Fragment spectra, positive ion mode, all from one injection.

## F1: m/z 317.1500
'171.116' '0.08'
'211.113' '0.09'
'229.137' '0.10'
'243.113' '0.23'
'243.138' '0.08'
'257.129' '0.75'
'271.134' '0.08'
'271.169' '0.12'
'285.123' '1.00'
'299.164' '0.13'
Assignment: C17H21N2O4+; most likely C17H20N2O4 as [M+H]+. No structure assigned. tR 7.0 min.
Peak formulas, by exact mass: 171.116 C13H15+; 211.113 C15H15O+; 243.113 C14H15N2O2+ (loss of C3H6O2); 243.138 C16H19O2+ (loss of CH2N2O2); 257.129 C15H17N2O2+ (loss of C2H4O2); 285.123 C16H17N2O3+ (loss of CH4O)

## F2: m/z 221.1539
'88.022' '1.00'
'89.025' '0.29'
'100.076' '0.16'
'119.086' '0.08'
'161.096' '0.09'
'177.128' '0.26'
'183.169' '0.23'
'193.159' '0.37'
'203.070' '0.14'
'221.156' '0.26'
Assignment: Composition C14H21O2+; not identified further. Much of the strong signal is not assigned to this ion. tR 7.0 min.

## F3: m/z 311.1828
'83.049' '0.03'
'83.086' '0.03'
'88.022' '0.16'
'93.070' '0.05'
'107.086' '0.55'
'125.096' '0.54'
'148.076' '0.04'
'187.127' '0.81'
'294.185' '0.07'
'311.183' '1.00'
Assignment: C15H28NaO5+; most likely C15H28O5 as [M+Na]+. No structure assigned. Another ion of the same compound would help confirm this. tR 7.0 min.
Peak formulas, by exact mass: 83.049 C5H7O+; 83.086 C6H11+; 93.070 C7H9+; 107.086 C8H11+; 125.096 C8H13O+; 311.183 C15H28NaO5+ (precursor)

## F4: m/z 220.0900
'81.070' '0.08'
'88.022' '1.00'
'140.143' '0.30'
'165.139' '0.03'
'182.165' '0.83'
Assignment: Small ions: 81.070 C6H9+. tR 7.0 min.

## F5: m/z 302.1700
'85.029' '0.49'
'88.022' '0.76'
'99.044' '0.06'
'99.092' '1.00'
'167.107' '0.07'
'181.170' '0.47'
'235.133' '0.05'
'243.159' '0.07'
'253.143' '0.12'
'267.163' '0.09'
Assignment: Losses from the precursor: C8H13NO5 to 99.092. Small ions: 99.092 C5H11N2+, 99.044 C5H7O2+, 85.029 C4H5O2+. tR 7.0 min.

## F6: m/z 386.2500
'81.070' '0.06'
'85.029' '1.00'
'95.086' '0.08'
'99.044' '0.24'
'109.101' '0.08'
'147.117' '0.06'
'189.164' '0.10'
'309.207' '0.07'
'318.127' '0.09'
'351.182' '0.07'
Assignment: Small ions: 147.117 C11H15+, 109.101 C8H13+, 99.044 C5H7O2+, 95.086 C7H11+, 85.029 C4H5O2+, 81.070 C6H9+. tR 7.0 min.

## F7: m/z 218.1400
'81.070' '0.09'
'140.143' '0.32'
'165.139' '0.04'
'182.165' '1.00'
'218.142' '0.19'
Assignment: C10H21ClN3+; most likely C10H20ClN3 as [M+H]+. No structure assigned. tR 7.0 min.
Peak formulas, by exact mass: 81.070 C6H9+; 140.143 C9H18N+ (loss of CH3ClN2); 182.165 C10H20N3+ (loss of HCl); 218.142 C10H21ClN3+ (precursor)

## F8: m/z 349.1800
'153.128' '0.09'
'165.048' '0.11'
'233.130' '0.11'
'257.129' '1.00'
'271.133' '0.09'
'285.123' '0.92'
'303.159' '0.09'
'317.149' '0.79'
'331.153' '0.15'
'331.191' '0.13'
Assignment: Reads as metal adduct ion. tR 7.0 min.

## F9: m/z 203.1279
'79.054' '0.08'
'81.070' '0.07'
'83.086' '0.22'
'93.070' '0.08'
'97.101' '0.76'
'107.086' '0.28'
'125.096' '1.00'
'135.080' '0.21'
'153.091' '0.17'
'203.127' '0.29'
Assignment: Tentatively COC(=O)CCCCCCCC(=O)O or a related isomer (C10H18O4, [M+H]+). tR 7.1 min.
Ranked candidates for C10H18O4 [M+H]+: COC(=O)CCCCCCCC(=O)O (40%); Sebacic acid, O=C(O)CCCCCCCCC(=O)O (9%); other (51%)
Peak formulas, by exact mass: 79.054 C6H7+; 81.070 C6H9+; 83.086 C6H11+; 93.070 C7H9+; 97.101 C7H13+; 107.086 C8H11+ (loss of C2H8O4); 125.096 C8H13O+ (loss of C2H6O3); 135.080 C9H11O+ (loss of CH8O3); 153.091 C9H13O2+ (loss of CH6O2); 203.127 C10H19O4+ (precursor)

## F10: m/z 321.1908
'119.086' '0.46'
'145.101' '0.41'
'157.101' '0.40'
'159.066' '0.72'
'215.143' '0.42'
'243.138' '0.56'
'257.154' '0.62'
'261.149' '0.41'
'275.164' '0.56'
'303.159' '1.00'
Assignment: C15H29O7+; most likely C15H28O7 as [M+H]+. No structure assigned. This scan alone may not settle the call. tR 7.1 min.
Peak formulas, by exact mass: 119.086 C9H11+; 145.101 C11H13+; 157.101 C12H13+; 159.066 C7H11O4+

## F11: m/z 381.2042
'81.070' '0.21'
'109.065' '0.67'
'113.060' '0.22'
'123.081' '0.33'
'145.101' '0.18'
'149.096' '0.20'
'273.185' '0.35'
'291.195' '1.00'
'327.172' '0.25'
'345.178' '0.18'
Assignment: Losses from the precursor: 3 H2O to 327.172. Small ions: 149.096 C10H13O+, 145.101 C11H13+, 123.081 C8H11O+, 113.060 C6H9O2+, 109.065 C7H9O+, 81.070 C6H9+. tR 7.1 min.

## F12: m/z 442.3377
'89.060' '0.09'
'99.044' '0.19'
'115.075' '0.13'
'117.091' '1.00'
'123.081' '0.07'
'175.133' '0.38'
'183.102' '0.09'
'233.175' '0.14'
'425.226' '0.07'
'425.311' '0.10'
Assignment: Tentatively PPG (7), CC(O)COC(C)COC(C)COC(C)COC(C)COC(C)COC(C)CO or a related isomer (C21H44O8, [M+NH4]+). tR 7.1 min.
Ranked candidates for C21H44O8 [M+NH4]+: PPG (7), CC(O)COC(C)COC(C)COC(C)COC(C)COC(C)COC(C)CO (8%); OCCCOCCCOCCCOCCCOCCCOCCCOCCCO (3%); other (89%)
Peak formulas, by exact mass: 89.060 C4H9O2+; 99.044 C5H7O2+; 115.075 C6H11O2+; 117.091 C6H13O2+; 123.081 C8H11O+; 175.133 C9H19O3+; 183.102 C10H15O3+; 233.175 C12H25O4+; 425.311 C21H45O8+ (loss of NH3)

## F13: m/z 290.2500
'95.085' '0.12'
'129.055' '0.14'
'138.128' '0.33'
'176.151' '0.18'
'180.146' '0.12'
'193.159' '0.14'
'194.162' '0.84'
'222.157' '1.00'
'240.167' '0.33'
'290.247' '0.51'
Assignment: Not annotated. tR 7.1 min.

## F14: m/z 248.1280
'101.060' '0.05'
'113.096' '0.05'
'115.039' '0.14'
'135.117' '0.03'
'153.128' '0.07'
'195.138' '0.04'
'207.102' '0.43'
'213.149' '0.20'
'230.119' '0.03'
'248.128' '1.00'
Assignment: Ion formula probably C14H18NO3+. tR 7.2 min.
Peak formulas, by exact mass: 101.060 C5H9O2+; 113.096 C7H13O+; 115.039 C5H7O3+; 135.117 C10H15+; 207.102 C12H15O3+ (loss of C2H3N); 230.119 C14H16NO2+ (loss of H2O); 248.128 C14H18NO3+ (precursor)

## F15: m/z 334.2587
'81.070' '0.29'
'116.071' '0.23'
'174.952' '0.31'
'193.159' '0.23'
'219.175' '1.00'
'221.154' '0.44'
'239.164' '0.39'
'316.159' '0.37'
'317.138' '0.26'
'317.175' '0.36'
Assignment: Ion formula probably C17H36NO5+. tR 7.2 min.
Peak formulas, by exact mass: 81.070 C6H9+; 219.175 C15H23O+; 221.154 C14H21O2+; 239.164 C14H23O3+ (loss of C3H13NO2)

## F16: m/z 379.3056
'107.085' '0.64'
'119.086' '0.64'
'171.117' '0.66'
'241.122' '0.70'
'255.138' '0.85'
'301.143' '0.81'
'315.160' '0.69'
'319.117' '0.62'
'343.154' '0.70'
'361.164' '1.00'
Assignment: Ion formula probably C20H43O6+. This spectrum alone may not be enough to confirm it. tR 7.2 min.

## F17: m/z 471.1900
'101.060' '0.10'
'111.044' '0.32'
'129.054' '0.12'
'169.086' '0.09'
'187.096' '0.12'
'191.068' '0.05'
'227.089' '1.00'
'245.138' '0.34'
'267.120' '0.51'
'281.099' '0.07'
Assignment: Small ions: 129.054 C6H9O3+, 111.044 C6H7O2+, 101.060 C5H9O2+. tR 7.2 min.

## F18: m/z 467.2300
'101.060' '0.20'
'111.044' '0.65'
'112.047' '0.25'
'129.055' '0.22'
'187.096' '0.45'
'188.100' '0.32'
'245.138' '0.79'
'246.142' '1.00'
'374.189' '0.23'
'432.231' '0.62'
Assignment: Small ions: 129.055 C6H9O3+, 111.044 C6H7O2+, 101.060 C5H9O2+. tR 7.2 min.

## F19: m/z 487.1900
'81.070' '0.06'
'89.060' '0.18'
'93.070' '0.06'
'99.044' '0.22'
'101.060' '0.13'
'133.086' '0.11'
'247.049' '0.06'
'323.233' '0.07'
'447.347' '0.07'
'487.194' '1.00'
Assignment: Small ions: 133.086 C6H13O3+, 101.060 C5H9O2+, 99.044 C5H7O2+, 93.070 C7H9+, 89.060 C4H9O2+, 81.070 C6H9+. Often a marker: 133.086 (polyethylene glycol unit), 89.060 (polyethylene glycol unit); isomers are possible. Tentative formulas, best first: C19H32N2NaO11+ (score 0.46, explains 90%). tR 7.2 min.

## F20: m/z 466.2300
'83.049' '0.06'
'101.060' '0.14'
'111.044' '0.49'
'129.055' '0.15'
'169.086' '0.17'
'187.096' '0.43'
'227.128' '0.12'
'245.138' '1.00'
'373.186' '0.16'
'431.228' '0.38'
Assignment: Ion formula probably C20H36NO11+. tR 7.2 min.
Ranked candidates for C20H32O11 [M+NH4]+: CC(O)CC(=O)OC(C)CC(=O)OC(C)CC(=O)OC(C)CC(=O)OC(C)CC(=O)O (36%); other (64%)
Peak formulas, by exact mass: 83.049 C5H7O+; 101.060 C5H9O2+; 111.044 C6H7O2+; 129.055 C6H9O3+; 169.086 C9H13O3+; 187.096 C9H15O4+; 227.128 C12H19O4+; 245.138 C12H21O5+; 373.186 C18H29O8+ (loss of C2H7NO3)

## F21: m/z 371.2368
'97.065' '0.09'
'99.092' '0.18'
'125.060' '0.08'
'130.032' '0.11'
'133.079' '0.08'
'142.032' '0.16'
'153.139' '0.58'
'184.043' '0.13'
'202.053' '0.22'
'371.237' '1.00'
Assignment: C19H35N2O3S+; most likely C19H34N2O3S as [M+H]+. No structure assigned. This scan alone may not settle the call. tR 7.2 min.
Peak formulas, by exact mass: 97.065 C6H9O+; 99.092 C5H11N2+; 125.060 C7H9O2+; 130.032 C5H8NOS+; 133.079 C5H13N2S+; 142.032 C6H8NOS+; 153.139 C9H17N2+; 184.043 C8H10NO2S+; 202.053 C8H12NO3S+; 371.237 C19H35N2O3S+ (precursor)

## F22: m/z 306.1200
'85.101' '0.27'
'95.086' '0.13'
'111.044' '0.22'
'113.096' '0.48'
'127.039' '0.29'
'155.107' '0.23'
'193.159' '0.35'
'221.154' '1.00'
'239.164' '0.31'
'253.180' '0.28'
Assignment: Small ions: 155.107 C9H15O2+, 127.039 C6H7O3+, 113.096 C7H13O+, 111.044 C6H7O2+, 95.086 C7H11+, 85.101 C6H13+. tR 7.3 min.

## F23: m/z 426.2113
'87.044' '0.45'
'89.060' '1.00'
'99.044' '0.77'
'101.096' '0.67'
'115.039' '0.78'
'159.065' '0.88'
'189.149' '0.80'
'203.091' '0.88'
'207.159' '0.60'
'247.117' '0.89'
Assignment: C21H32NO8+; most likely C21H28O8 as [M+NH4]+. No structure assigned. This scan alone may not settle the call. tR 7.3 min.
Peak formulas, by exact mass: 87.044 C4H7O2+; 89.060 C4H9O2+; 99.044 C5H7O2+; 101.096 C6H13O+; 115.039 C5H7O3+; 159.065 C7H11O4+; 189.149 C10H21O3+; 203.091 C9H15O5+; 207.159 C10H23O4+; 247.117 C11H19O6+

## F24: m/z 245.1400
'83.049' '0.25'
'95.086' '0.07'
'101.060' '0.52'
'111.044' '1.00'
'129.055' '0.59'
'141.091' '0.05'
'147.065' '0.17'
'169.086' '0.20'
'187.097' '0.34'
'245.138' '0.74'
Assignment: Small ions: 147.065 C6H11O4+, 129.055 C6H9O3+, 111.044 C6H7O2+, 101.060 C5H9O2+, 95.086 C7H11+, 83.049 C5H7O+. tR 7.3 min.

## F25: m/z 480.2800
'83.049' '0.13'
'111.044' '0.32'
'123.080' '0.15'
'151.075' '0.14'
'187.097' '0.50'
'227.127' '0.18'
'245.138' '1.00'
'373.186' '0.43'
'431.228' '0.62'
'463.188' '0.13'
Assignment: C22H42NO10+; most likely C22H38O10 as [M+NH4]+. No structure assigned. tR 7.3 min.
Peak formulas, by exact mass: 83.049 C5H7O+; 111.044 C6H7O2+; 123.080 C8H11O+; 151.075 C9H11O2+; 187.097 C9H15O4+; 245.138 C12H21O5+; 431.228 C21H35O9+ (loss of CH7NO)

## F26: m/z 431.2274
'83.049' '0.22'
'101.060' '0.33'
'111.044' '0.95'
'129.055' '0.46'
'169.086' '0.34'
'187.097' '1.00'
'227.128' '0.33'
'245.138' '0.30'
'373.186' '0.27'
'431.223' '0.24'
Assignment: C21H35O9+; most likely C21H34O9 as [M+H]+. No structure assigned. tR 7.3 min.
Peak formulas, by exact mass: 83.049 C5H7O+; 101.060 C5H9O2+; 111.044 C6H7O2+; 129.055 C6H9O3+; 169.086 C9H13O3+; 187.097 C9H15O4+; 227.128 C12H19O4+; 245.138 C12H21O5+; 373.186 C18H29O8+ (loss of C3H6O)

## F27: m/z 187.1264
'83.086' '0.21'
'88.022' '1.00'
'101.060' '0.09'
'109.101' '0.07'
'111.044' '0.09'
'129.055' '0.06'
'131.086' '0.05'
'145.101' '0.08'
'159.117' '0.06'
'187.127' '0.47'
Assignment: C9H19N2S+; most likely C9H18N2S as [M+H]+. No structure assigned. This scan alone may not settle the call. tR 7.4 min.
Ranked candidates for C9H18N2S [M+H]+: 3-cyclohexyl-1,1-dimethylthiourea, CN(C)C(=S)NC1CCCCC1 (28%); other (72%)
Peak formulas, by exact mass: 83.086 C6H11+; 88.022 C3H6NS+ (loss of C6H13N); 109.101 C8H13+ (loss of CH6N2S); 187.127 C9H19N2S+ (precursor)

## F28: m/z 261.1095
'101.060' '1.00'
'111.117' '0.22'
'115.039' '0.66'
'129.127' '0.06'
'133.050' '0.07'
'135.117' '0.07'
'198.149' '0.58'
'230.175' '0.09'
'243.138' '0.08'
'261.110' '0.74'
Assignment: C13H18NaO4+; most likely C13H18O4 as [M+Na]+. No structure assigned. This scan alone may not settle the call. tR 7.4 min.
Peak formulas, by exact mass: 101.060 C5H9O2+; 111.117 C8H15+; 115.039 C5H7O3+; 133.050 C5H9O4+; 135.117 C10H15+; 261.110 C13H18NaO4+ (precursor)

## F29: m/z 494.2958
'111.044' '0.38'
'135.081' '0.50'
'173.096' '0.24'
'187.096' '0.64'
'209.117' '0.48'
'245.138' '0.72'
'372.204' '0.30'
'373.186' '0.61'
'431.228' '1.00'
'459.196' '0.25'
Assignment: C23H44NO10+; most likely C23H40O10 as [M+NH4]+. No structure assigned. tR 7.4 min.
Peak formulas, by exact mass: 111.044 C6H7O2+; 135.081 C9H11O+; 173.096 C12H13O+; 187.096 C9H15O4+; 209.117 C12H17O3+; 245.138 C12H21O5+; 431.228 C21H35O9+ (loss of C2H9NO)

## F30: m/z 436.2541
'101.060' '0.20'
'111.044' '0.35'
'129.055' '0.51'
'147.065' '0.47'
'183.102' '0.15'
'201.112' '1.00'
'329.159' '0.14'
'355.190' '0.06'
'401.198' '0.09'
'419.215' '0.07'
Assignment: [M+NH4]+ of C20H34O9, probably (AA-BD)2 linear, O=C(O)CCCCC(=O)OCCCCOC(=O)CCCCC(=O)OCCCCO. Likely class: Hydroxy acids and derivatives. tR 7.4 min.
Ranked candidates for C20H34O9 [M+NH4]+: (AA-BD)2 linear, O=C(O)CCCCC(=O)OCCCCOC(=O)CCCCC(=O)OCCCCO (79%); other (21%)
Peak formulas, by exact mass: 101.060 C5H9O2+ (*CCCCC(=O)O); 111.044 C6H7O2+; 129.055 C6H9O3+; 147.065 C6H11O4+ (*OC(=O)CCCCC(=O)O); 183.102 C10H15O3+; 201.112 C10H17O4+

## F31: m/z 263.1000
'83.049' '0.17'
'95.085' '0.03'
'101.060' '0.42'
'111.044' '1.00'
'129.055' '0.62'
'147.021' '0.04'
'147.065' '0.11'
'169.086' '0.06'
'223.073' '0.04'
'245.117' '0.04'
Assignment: Small ions: 129.055 C6H9O3+, 111.044 C6H7O2+, 101.060 C5H9O2+, 83.049 C5H7O+. tR 7.4 min.

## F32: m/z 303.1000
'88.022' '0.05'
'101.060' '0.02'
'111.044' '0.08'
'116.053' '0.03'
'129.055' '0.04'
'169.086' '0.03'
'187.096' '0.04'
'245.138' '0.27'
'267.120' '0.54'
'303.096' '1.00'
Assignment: Small ions: 129.055 C6H9O3+, 111.044 C6H7O2+. tR 7.4 min.

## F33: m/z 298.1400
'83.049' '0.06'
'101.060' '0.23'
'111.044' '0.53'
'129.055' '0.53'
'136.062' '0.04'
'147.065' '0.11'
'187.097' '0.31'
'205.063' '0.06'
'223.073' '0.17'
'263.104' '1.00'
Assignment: Small ions: 147.065 C6H11O4+, 129.055 C6H9O3+, 111.044 C6H7O2+, 101.060 C5H9O2+, 83.049 C5H7O+. tR 7.4 min.

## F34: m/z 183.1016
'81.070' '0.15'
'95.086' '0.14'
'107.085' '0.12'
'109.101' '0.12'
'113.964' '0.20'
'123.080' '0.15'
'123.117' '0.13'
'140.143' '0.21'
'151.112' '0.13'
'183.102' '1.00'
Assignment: Composition C10H15O3+; not identified further. tR 7.5 min.
Peak formulas, by exact mass: 81.070 C6H9+; 95.086 C7H11+ (loss of C3H4O3); 107.085 C8H11+ (loss of C2H4O3); 109.101 C8H13+ (loss of C2H2O3); 123.080 C8H11O+ (loss of C2H4O2); 183.102 C10H15O3+ (precursor)

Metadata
Source given for the study: environmental samples
Instrument: Q Exactive
Setting: coral reef, Moorea
Material: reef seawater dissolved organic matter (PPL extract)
Extract: solid-phase extraction (PPL)
Project: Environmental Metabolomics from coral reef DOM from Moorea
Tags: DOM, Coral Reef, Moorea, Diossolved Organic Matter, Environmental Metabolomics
